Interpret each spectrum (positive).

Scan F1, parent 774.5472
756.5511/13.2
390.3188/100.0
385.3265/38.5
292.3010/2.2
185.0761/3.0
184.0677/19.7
Ion formula probably C45H77NO7P+. This scan alone may not settle the call. Confidence 0.79. Observed at 20.0 min.
Peaks:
390.3188 C28H40N+

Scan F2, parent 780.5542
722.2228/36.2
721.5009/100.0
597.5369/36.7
Ion formula probably C42H80NNaO8P+. Observed at 19.2 min.

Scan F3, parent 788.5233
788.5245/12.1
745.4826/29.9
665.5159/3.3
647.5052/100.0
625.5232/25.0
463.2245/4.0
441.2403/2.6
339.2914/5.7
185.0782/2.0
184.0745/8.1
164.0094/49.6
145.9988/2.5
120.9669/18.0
Ion formula probably C43H76NNaO8P+. Confidence 0.84. Observed at 19.5 min.
Peaks:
788.5245 C43H76NNaO8P+ precursor
745.4826 C41H71NaO8P+ (loss of C2H5N)
625.5232 C41H69O4+
339.2914 C21H39O3+
164.0094 C2H8NNaO4P+

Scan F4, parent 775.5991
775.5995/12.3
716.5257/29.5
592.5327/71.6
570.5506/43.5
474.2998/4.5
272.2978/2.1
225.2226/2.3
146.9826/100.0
Ion formula probably C42H84N2O8P+. This scan alone may not settle the call. Confidence 0.81. Observed at 19.6 min.
Peaks:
775.5995 C42H84N2O8P+ precursor
716.5257 C39H75NO8P+ (loss of C3H9N)
592.5327 C37H70NO4+
570.5506 C35H72NO4+
474.2998 C24H45NO6P+

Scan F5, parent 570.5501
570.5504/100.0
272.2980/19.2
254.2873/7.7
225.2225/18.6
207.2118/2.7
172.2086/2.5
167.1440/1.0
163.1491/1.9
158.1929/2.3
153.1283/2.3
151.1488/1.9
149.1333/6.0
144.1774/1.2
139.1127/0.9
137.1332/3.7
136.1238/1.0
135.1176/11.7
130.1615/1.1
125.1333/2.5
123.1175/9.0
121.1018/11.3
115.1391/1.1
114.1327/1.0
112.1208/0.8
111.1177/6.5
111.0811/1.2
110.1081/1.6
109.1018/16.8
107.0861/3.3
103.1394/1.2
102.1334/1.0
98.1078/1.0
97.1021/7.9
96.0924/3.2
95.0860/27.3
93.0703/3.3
Fragments with one fitting formula: 163.1491 C12H19+, 153.1283 C10H17O+, 151.1488 C11H19+, 149.1333 C11H17+, 137.1332 C10H17+, 135.1176 C10H15+, 125.1333 C9H17+, 123.1175 C9H15+, 121.1018 C9H13+, 111.1177 C8H15+, 109.1018 C8H13+, 107.0861 C8H11+, 97.1021 C7H13+, 95.0860 C7H11+, 93.0703 C7H9+. Observed at 20.0 min.

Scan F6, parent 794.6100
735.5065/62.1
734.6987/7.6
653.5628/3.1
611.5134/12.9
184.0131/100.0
Ion formula probably C46H85NO7P+. Observed at 20.3 min.

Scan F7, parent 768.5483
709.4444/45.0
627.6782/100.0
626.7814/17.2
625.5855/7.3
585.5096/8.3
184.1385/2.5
Ion formula probably C43H77NO8P+. The selected precursor is its M+2 isotope peak. Observed at 19.5 min.

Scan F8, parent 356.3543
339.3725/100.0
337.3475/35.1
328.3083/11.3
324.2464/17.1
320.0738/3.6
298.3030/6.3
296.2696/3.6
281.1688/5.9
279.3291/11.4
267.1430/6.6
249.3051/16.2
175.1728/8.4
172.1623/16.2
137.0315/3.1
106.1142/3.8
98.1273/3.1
Ion formula C22H46NO2+; adduct and structure open. Observed at 20.2 min.

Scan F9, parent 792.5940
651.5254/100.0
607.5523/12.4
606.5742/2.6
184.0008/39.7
Probably PC 38:4, C46H84NO8P, as [M+H-H2O]+. Confidence 0.81. Observed at 19.8 min.
Peaks:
184.0008 C3H7NO6P+

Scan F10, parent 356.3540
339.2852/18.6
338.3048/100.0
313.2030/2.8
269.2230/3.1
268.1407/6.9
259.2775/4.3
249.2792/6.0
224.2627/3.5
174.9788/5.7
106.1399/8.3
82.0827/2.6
Ion formula C22H46NO2+; adduct and structure open. Some main peaks are unassigned, so the spectrum may be mixed. Observed at 19.4 min.

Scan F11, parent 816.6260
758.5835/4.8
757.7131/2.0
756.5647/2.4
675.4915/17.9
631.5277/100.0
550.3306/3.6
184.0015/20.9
Ion formula probably C44H87N3O8P+. Another ion of the same compound would help confirm this. Observed at 19.4 min.

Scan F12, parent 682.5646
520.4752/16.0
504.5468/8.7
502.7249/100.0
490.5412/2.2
Ion formula C40H76NO7+; adduct and structure open. This scan alone may not settle the call. Some main peaks are unassigned, so the spectrum may be mixed. Observed at 19.2 min.

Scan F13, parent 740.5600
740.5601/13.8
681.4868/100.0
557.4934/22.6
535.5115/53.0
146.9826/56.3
A weak lead: PC O-32:1, C40H80NO7P, [M+Na]+. Confidence 0.55. Observed at 20.0 min.
Peaks:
740.5601 C40H80NNaO7P+ precursor
681.4868 C37H71NaO7P+ (loss of C3H9N)
557.4934 C35H66NaO3+
535.5115 C35H67O3+
146.9826 C2H5NaO4P+

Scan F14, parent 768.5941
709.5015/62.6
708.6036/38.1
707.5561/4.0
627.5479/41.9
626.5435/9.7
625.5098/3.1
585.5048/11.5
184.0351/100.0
Ion formula probably C44H83NO7P+. Observed at 20.2 min.

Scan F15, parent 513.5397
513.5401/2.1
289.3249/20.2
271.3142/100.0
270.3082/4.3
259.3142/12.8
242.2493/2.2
Reads as inorganic or metal-containing ion. This scan alone may not settle the call. Confidence 0.78. Observed at 20.0 min.

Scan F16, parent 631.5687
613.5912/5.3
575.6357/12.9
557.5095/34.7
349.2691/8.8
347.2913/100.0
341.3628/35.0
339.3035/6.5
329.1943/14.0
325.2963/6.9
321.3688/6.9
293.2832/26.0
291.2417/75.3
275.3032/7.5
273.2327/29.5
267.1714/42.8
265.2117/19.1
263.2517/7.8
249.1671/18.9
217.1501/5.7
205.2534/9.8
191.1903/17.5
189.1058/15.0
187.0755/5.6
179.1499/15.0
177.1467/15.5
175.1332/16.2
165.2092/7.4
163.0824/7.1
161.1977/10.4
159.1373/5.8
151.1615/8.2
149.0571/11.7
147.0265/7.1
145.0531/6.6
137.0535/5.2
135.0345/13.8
Ion formula probably C41H75O4+. This scan alone may not settle the call. Some main peaks are unassigned, so the spectrum may be mixed. Observed at 19.3 min.

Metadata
Organism: Homo sapiens
Instrument: LTQ Orbitrap Velos
Preparation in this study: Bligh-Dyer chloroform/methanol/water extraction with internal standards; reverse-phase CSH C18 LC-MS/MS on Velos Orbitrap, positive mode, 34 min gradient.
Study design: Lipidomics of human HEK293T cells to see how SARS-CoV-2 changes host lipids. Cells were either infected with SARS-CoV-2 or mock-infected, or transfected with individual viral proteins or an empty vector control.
Material: cells
Strain: HEK293T
Time: 48 h
Treatment: viral protein NSP2 plasmid
Project: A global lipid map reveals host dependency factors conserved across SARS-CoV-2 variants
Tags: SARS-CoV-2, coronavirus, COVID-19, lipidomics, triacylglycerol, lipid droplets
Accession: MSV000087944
